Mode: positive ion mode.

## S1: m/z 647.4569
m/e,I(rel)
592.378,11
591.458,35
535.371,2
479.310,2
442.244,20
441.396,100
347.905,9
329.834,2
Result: Composition C42H64O3P+; not identified further. A better scan would help confirm this. Some main peaks are unassigned, so the spectrum may be mixed. Retention 24.4 min.

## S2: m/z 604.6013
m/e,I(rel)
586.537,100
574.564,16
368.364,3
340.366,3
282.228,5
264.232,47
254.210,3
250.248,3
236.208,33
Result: Composition C40H78NO2+; not identified further. A better scan would help confirm this. Some main peaks are unassigned, so the spectrum may be mixed. Retention 24.5 min.

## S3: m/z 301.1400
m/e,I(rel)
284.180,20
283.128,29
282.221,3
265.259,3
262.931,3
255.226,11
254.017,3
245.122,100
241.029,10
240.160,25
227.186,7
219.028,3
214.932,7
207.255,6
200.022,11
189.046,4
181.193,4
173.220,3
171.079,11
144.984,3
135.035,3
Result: Ion formula probably C16H22NaO4+. A better scan would help confirm this. Retention 24.5 min.

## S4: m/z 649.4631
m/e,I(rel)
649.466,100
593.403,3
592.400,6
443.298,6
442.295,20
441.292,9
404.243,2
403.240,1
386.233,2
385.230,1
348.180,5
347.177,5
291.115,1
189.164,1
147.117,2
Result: Ion formula probably C42H64O3P+. What was isolated is the M+2 isotope of that ion. Retention 24.5 min.

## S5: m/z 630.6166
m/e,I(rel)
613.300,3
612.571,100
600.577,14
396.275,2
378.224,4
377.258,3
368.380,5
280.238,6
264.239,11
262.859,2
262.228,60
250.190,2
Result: Composition C42H80NO2+; not identified further. A better scan would help confirm this. Some main peaks are unassigned, so the spectrum may be mixed. Retention 24.6 min.

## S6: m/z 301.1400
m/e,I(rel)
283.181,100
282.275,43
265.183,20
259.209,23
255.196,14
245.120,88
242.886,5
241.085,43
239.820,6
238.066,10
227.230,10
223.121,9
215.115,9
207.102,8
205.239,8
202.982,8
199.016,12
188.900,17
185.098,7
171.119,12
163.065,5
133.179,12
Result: Ion formula probably C16H22NaO4+. A better scan would help confirm this. Retention 24.7 min.

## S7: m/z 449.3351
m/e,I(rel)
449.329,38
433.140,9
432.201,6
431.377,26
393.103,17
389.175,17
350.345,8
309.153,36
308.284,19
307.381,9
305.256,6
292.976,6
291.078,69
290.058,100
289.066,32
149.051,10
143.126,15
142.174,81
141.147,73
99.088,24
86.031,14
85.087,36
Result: Ion formula probably C26H45N2O4+. A better scan would help confirm this. Some main peaks are unassigned, so the spectrum may be mixed. Retention 24.7 min.

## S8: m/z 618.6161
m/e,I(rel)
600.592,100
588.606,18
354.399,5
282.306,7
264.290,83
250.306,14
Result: Composition C41H80NO2+; not identified further. A better scan would help confirm this. Some main peaks are unassigned, so the spectrum may be mixed. Retention 24.7 min.

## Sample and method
Sample origin: Homo sapiens
Run details: material: plasma; extract: modified Folch chloroform/methanol; method: LC-MS positive mode, Orbitrap Velos, CSH column
Study: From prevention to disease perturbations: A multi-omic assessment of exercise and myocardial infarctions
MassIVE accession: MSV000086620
